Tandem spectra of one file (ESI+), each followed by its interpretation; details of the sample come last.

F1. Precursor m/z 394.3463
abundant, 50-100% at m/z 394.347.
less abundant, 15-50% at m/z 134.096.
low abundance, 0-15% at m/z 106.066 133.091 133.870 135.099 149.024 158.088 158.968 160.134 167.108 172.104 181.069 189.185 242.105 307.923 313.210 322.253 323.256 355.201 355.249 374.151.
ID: Tentatively DODPA, CC(C)(C)CC(C)(C)c1ccc(Nc2ccc(C(C)(C)CC(C)(C)C)cc2)cc1 or a related isomer (C28H43N, [M+H]+). A better scan would help confirm this. Elutes at 10.2 min.
Possible structures for C28H43N [M+H]+ (probability): DODPA, CC(C)(C)CC(C)(C)c1ccc(Nc2ccc(C(C)(C)CC(C)(C)C)cc2)cc1 0.43; CCC(C)CC(C)(C)c1ccc(Nc2ccc(C(C)(C)CC(C)(C)C)cc2)cc1 0.04; none of these 0.53

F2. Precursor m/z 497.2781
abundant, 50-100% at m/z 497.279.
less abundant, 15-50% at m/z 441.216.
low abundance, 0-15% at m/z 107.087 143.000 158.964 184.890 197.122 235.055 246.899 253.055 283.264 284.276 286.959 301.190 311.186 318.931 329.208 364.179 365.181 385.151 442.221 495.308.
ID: Losses from the precursor: C4H8 to 441.216. Ion formula C28H43NaO4P+; adduct and structure open. This ion alone may not settle the call. Elutes at 8.7 min.

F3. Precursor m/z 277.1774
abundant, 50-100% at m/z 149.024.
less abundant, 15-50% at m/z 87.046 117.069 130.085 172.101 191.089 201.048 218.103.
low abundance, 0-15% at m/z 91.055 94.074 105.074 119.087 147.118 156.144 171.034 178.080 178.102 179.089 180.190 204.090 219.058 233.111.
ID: Tentative composition C15H26NaO3+. Some main peaks are unassigned, so the spectrum may be mixed. Elutes at 10.4 min.

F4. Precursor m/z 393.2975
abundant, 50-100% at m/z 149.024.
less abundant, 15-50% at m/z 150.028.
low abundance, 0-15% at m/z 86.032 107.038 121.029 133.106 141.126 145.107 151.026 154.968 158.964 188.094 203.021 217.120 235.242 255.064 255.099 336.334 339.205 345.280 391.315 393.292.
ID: Tentative composition C22H42NaO4+. This spectrum alone may not be enough to confirm it. Elutes at 9.5 min.

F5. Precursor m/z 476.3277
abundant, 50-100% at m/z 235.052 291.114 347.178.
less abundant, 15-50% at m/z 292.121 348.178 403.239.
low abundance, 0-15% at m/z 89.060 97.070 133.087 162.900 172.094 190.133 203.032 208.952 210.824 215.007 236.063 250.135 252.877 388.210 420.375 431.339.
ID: Tentative composition C30H42N3O2+. Elutes at 9.7 min.

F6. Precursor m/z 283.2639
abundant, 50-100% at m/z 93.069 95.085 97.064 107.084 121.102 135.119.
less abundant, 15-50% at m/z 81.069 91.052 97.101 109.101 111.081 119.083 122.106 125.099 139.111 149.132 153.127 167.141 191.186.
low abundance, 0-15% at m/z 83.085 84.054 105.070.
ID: C18H35O2+; most likely C18H34O2 as [M+H]+. No structure assigned. Elutes at 8.9 min.

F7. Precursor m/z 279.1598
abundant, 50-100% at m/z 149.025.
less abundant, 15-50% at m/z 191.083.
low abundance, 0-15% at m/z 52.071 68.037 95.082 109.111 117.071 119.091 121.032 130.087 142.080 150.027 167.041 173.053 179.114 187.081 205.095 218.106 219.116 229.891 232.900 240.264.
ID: Tentatively Dibutyl phthalate, CCCCOC(=O)c1ccccc1C(=O)OCCCC or a related isomer (C16H22O4, [M+H]+). Class: Benzene and substituted derivatives. Elutes at 9.6 min.
Possible structures for C16H22O4 [M+H]+ (probability): Dibutyl phthalate, CCCCOC(=O)c1ccccc1C(=O)OCCCC 0.13; 2-O-butan-2-yl 1-O-butyl benzene-1,2-dicarboxylate, CCCCOC(=O)c1ccccc1C(=O)OC(C)CC 0.05; Butyl isobutyl phthalate, CCCCOC(=O)c1ccccc1C(=O)OCC(C)C 0.04; none of these 0.78

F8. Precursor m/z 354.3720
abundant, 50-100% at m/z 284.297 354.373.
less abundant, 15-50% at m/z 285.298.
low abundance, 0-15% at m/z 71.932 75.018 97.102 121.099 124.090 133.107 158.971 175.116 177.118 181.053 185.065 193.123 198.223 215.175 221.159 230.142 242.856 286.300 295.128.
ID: Tentative composition C23H48NO+. A better scan would help confirm this. Elutes at 10.0 min.

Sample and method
Source: Homo sapiens
Instrument: maXis
Study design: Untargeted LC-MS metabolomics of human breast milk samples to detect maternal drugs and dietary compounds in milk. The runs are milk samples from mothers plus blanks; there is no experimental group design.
Method: RPLC positive mode, maXis impact HD
Material: breast milk
Dataset: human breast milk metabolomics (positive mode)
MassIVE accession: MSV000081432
